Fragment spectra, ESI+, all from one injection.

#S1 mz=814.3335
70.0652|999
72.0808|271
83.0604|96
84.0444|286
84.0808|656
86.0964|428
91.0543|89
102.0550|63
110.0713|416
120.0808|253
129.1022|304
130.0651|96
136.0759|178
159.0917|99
By mass alone: 159.0917 C10H11N2+, 136.0759 C8H10NO+, 130.0651 C9H8N+, 129.1022 C6H13N2O+, 120.0808 C8H10N+, 110.0713 C5H8N3+, 102.0550 C4H8NO2+, 91.0543 C7H7+, 86.0964 C5H12N+, 84.0808 C5H10N+, 84.0444 C4H6NO+, 83.0604 C4H7N2+, 72.0808 C4H10N+, 70.0652 C4H8N+. RT = 148 s

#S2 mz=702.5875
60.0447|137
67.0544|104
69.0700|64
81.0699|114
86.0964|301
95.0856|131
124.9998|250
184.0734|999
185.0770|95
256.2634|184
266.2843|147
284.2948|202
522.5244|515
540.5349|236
Mass differences fit C6H10O5 to 540.5349, C6H12O6 to 522.5244. By mass alone: 95.0856 C7H11+, 86.0964 C5H12N+, 81.0699 C6H9+, 69.0700 C5H9+, 67.0544 C5H7+, 60.0447 C2H6NO+. RT = 224 s

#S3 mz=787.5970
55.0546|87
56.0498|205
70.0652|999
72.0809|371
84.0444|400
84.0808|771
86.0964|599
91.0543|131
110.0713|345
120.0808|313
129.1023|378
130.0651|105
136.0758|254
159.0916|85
By mass alone: 159.0916 C10H11N2+, 136.0758 C8H10NO+, 130.0651 C9H8N+, 129.1023 C6H13N2O+, 120.0808 C8H10N+, 110.0713 C5H8N3+, 91.0543 C7H7+, 86.0964 C5H12N+, 84.0808 C5H10N+, 84.0444 C4H6NO+, 72.0809 C4H10N+, 70.0652 C4H8N+, 56.0498 C3H6N+, 55.0546 C4H7+. RT = 151 s

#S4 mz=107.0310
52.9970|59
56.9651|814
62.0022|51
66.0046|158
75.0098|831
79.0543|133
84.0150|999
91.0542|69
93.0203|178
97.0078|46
Unassigned. RT = 109 s

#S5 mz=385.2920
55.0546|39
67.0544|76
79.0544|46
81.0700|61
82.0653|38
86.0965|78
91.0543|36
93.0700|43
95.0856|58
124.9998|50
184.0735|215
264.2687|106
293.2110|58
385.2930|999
By mass alone: 95.0856 C7H11+, 93.0700 C7H9+, 91.0543 C7H7+, 86.0965 C5H12N+, 82.0653 C5H8N+, 81.0700 C6H9+, 79.0544 C6H7+, 67.0544 C5H7+, 55.0546 C4H7+. RT = 184 s

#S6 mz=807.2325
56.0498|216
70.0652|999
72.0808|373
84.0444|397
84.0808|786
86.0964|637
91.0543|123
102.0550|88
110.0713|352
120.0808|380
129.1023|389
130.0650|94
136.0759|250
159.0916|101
By mass alone: 159.0916 C10H11N2+, 136.0759 C8H10NO+, 130.0650 C9H8N+, 129.1023 C6H13N2O+, 120.0808 C8H10N+, 110.0713 C5H8N3+, 102.0550 C4H8NO2+, 91.0543 C7H7+, 86.0964 C5H12N+, 84.0808 C5H10N+, 84.0444 C4H6NO+, 72.0808 C4H10N+, 70.0652 C4H8N+, 56.0498 C3H6N+. RT = 152 s

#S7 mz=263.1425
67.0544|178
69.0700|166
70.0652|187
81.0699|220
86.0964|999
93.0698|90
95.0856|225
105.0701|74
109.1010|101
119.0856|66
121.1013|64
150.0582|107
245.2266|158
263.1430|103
Ion C11H23N2O3S+, likely [M+H]+ of C11H22N2O3S; structure open. Class: Carboxylic acids and derivatives. RT = 86 s.
Peaks: 263.1430 C11H23N2O3S+ (precursor); 150.0582 C5H12NO2S+ (loss of C6H11NO); 121.1013 C9H13+ (loss of C2H10N2O3S); 119.0856 C9H11+ (loss of C2H12N2O3S); 109.1010 C8H13+ (loss of C3H10N2O3S); 105.0701 C8H9+ (loss of C3H14N2O3S); 95.0856 C7H11+ (loss of C4H12N2O3S); 93.0698 C7H9+ (loss of C4H14N2O3S); 86.0964 C5H12N+ (loss of C6H11NO3S); 81.0699 C6H9+ (loss of C5H14N2O3S); 70.0652 C4H8N+ (loss of C7H15NO3S); 69.0700 C5H9+ (loss of C6H14N2O3S); 67.0544 C5H7+ (loss of C6H16N2O3S)

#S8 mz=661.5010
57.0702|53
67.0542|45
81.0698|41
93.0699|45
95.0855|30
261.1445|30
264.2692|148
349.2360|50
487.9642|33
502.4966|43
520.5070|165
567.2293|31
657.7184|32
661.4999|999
By mass alone: 95.0855 C7H11+, 93.0699 C7H9+, 81.0698 C6H9+, 67.0542 C5H7+, 57.0702 C4H9+. RT = 234 s

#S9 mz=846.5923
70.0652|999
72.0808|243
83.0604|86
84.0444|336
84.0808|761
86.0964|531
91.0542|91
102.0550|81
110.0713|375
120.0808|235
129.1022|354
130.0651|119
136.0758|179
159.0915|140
By mass alone: 159.0915 C10H11N2+, 136.0758 C8H10NO+, 130.0651 C9H8N+, 129.1022 C6H13N2O+, 120.0808 C8H10N+, 110.0713 C5H8N3+, 102.0550 C4H8NO2+, 91.0542 C7H7+, 86.0964 C5H12N+, 84.0808 C5H10N+, 84.0444 C4H6NO+, 83.0604 C4H7N2+, 72.0808 C4H10N+, 70.0652 C4H8N+. RT = 150 s

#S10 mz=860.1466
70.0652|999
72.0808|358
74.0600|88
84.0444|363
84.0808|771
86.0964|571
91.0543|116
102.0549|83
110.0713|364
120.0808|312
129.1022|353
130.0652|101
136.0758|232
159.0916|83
By mass alone: 159.0916 C10H11N2+, 136.0758 C8H10NO+, 130.0652 C9H8N+, 129.1022 C6H13N2O+, 120.0808 C8H10N+, 110.0713 C5H8N3+, 102.0549 C4H8NO2+, 91.0543 C7H7+, 86.0964 C5H12N+, 84.0808 C5H10N+, 84.0444 C4H6NO+, 74.0600 C3H8NO+, 72.0808 C4H10N+, 70.0652 C4H8N+. RT = 150 s

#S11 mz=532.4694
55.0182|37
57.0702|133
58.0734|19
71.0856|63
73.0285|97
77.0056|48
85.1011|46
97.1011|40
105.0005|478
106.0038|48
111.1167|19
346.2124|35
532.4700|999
Ion formula C32H63NNaO3+; adduct and structure open. Another ion of the same compound would help confirm this. RT = 232 s

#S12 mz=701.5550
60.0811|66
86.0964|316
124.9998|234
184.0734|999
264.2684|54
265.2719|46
By mass alone: 86.0964 C5H12N+, 60.0811 C3H10N+. RT = 226 s

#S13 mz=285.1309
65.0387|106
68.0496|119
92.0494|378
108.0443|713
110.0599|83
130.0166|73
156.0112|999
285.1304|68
Ion formula C12H22NaO6+; adduct and structure open. Another ion of the same compound would help confirm this. Some main peaks are unassigned, so the spectrum may be mixed. RT = 141 s

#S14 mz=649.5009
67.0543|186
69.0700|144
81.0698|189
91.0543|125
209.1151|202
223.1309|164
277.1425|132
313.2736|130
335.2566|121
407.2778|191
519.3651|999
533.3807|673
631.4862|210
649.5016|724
By mass alone: 91.0543 C7H7+, 81.0698 C6H9+, 69.0700 C5H9+, 67.0543 C5H7+. Tentative formulas, best first: C37H70NaO7+ (score 0.08, explains 95%). RT = 233 s

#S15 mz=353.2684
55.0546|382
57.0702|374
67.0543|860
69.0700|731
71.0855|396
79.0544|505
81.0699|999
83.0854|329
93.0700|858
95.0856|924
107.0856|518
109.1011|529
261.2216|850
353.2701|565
Tentatively the lipid MG 18:3 (C21H36O4, [M+H]+). RT = 5 s.
Peaks: 353.2701 C21H37O4+ (precursor); 261.2216 C18H29O+ (loss of C3H8O3); 109.1011 C8H13+; 107.0856 C8H11+; 95.0856 C7H11+; 93.0700 C7H9+; 83.0854 C6H11+; 81.0699 C6H9+; 79.0544 C6H7+; 71.0855 C5H11+; 69.0700 C5H9+; 67.0543 C5H7+; 57.0702 C4H9+; 55.0546 C4H7+

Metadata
Instrument: Q Exactive
Preparation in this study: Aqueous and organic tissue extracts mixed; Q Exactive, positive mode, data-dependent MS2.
Run details: run type: pooled QC; method: Q Exactive, positive mode, ddMS2
Dataset: Mice GIMap Oesophagus Positive
MassIVE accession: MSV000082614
